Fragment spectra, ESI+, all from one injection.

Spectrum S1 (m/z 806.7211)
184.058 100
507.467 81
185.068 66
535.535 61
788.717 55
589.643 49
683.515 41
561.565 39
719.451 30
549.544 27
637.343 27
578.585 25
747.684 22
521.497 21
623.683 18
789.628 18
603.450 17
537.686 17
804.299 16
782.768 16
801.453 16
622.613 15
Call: Best ion formula, uncertain: C50H96NO6+. RT = 69.1 min

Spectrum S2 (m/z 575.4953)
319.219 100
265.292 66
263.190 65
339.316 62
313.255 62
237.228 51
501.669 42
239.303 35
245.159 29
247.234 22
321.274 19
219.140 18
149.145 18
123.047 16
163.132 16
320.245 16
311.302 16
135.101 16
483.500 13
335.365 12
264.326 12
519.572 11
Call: Low-mass fragments fit 163.132 C8H19O3+, 135.101 C6H15O3+. No confident formula. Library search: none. RT = 69.8 min

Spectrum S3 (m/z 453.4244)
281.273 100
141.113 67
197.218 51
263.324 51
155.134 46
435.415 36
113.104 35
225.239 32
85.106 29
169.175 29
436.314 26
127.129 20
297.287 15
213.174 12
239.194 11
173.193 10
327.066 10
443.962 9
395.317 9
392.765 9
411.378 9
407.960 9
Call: Mass differences fit H2O to 435.415. Low-mass fragments fit 141.113 C6H13N4+. No confident formula. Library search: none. RT = 70.1 min

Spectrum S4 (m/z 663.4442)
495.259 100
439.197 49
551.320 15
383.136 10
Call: Tentative formulas, best first: C38H63O9+, score 0.18. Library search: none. RT = 70.7 min

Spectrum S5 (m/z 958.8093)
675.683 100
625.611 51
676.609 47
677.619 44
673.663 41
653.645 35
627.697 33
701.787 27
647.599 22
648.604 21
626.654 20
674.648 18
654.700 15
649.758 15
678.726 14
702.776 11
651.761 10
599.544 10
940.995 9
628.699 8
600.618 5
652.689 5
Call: Best ion formula, uncertain: C57H109NNaO8+. This ion alone may not settle the call. (p = 0.62). RT = 71.1 min.
Fragment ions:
- 625.611 C40H81O4+
- 626.654 C42H85NNa+
- 647.599 C42H79O4+
- 648.604 C43H79NNaO+
- 653.645 C42H85O4+
- 674.648 C44H84NO3+
- 676.609 C39H82NO7+
- 677.619 C45H82NaO2+
- 701.787 C50H101+

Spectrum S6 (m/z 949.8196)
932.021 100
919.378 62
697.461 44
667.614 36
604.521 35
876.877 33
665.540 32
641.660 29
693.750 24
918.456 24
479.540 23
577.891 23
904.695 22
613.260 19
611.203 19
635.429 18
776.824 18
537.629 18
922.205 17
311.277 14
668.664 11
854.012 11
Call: Best ion formula, uncertain: C62H109O6+. This scan alone may not settle the call. RT = 71.3 min

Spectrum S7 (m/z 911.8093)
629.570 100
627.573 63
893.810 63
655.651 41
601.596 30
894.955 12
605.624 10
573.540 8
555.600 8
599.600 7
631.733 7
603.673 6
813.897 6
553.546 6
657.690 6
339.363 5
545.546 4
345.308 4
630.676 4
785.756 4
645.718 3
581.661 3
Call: Best ion formula, uncertain: C59H107O6+. RT = 71.4 min.
Fragment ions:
- 339.363 C23H47O+
- 599.600 C38H79O4+
- 605.624 C41H81O2+
- 627.573 C42H75O3+
- 629.570 C38H77O6+
- 657.690 C46H89O+

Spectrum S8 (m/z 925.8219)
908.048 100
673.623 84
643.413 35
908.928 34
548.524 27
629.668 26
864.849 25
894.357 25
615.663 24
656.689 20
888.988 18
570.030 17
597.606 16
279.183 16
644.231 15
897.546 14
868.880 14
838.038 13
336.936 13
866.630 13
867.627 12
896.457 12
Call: Best ion formula, uncertain: C60H109O6+. RT = 71.6 min

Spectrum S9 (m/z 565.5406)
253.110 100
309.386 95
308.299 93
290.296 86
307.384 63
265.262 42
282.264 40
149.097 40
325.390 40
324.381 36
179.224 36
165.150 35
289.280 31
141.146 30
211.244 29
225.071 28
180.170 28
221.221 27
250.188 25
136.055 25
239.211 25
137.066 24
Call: Low-mass fragments fit 149.097 C10H13O+. No confident formula. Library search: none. RT = 71.7 min

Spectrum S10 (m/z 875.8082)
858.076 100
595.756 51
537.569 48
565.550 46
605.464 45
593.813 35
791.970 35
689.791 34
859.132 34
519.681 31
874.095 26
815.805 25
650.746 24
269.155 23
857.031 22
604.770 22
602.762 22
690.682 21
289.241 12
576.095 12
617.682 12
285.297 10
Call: Best ion formula, uncertain: C56H107O6+. This ion alone may not settle the call. RT = 71.9 min

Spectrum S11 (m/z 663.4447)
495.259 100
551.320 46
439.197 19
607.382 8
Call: Tentative formulas, best first: C38H63O9+, score 0.22. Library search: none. RT = 72.0 min

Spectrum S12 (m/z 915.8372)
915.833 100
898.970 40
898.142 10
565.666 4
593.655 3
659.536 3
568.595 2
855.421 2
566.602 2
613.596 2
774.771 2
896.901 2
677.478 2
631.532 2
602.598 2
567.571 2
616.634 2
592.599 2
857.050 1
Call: Best ion formula, uncertain: C54H111N2O8+. This scan alone may not settle the call. RT = 72.2 min

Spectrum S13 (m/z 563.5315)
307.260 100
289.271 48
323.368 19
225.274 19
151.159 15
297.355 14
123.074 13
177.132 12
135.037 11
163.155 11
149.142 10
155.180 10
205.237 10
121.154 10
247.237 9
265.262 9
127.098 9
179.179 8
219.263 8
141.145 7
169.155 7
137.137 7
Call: Low-mass fragments fit 163.155 C6H19N4O+. No confident formula. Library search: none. RT = 72.3 min

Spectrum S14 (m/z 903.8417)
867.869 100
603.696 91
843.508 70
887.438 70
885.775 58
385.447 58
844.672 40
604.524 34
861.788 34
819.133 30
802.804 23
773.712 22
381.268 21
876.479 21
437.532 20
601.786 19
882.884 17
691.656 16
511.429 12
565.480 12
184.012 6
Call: Best ion formula, uncertain: C58H111O6+. This scan alone may not settle the call. RT = 72.5 min

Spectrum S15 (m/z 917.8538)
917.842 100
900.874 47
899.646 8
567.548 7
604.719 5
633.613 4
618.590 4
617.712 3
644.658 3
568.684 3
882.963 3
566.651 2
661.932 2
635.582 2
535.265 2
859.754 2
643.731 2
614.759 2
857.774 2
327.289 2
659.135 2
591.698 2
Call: Best ion formula, uncertain: C59H113O6+. This scan alone may not settle the call. RT = 72.7 min

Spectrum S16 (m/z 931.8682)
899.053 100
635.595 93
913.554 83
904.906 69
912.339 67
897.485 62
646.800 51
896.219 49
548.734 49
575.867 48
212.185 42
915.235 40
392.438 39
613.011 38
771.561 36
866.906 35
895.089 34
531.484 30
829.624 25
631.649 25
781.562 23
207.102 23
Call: Best ion formula, uncertain: C60H115O6+. RT = 72.9 min

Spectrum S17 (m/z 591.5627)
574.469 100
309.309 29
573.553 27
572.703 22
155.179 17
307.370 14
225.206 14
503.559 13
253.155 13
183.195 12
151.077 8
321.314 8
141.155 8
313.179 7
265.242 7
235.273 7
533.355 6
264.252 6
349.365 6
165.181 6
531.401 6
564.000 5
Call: Mass differences fit H2O to 573.553. Low-mass fragments fit 155.179 C11H23+. No confident formula. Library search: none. RT = 73.4 min

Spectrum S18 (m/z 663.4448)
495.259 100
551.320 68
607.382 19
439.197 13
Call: Mass differences fit C4H8 to 607.382. Tentative formulas, best first: C38H63O9+, score 0.20. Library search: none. RT = 74.0 min

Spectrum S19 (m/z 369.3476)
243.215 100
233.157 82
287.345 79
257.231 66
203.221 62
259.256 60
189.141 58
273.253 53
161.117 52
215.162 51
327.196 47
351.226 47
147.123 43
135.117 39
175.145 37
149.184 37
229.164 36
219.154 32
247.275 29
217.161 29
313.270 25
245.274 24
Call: Low-mass fragments fit 135.117 C10H15+. No confident formula. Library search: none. RT = 74.6 min

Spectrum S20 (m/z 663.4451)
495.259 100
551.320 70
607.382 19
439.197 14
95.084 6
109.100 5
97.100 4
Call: Mass differences fit C4H8 to 607.382. Tentative formulas, best first: C38H63O9+, score 0.26. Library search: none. RT = 75.1 min

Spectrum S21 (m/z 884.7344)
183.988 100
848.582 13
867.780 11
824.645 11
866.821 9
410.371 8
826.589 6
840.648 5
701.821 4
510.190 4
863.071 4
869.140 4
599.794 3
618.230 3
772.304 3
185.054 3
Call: Best ion formula, uncertain: C52H101NO7P+. What was isolated is the M+2 isotope of that ion. RT = 76.1 min

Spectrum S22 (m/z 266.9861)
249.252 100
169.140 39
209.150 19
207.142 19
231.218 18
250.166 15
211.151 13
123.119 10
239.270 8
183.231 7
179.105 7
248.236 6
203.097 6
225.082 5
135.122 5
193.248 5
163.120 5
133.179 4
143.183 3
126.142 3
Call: Reads as inorganic or metal-containing ion. This scan alone may not settle the call. (p = 0.78). RT = 76.4 min

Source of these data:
Source: Homo sapiens
MS platform: LTQ Orbitrap Velos
Method: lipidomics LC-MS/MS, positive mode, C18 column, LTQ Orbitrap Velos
Time: 7 h
Material: cultured lung cells, lipid extract
Extract: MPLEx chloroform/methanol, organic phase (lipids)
Strain: Calu-3
Treatment: pandemic H1N1 influenza virus (Cal04)
Study: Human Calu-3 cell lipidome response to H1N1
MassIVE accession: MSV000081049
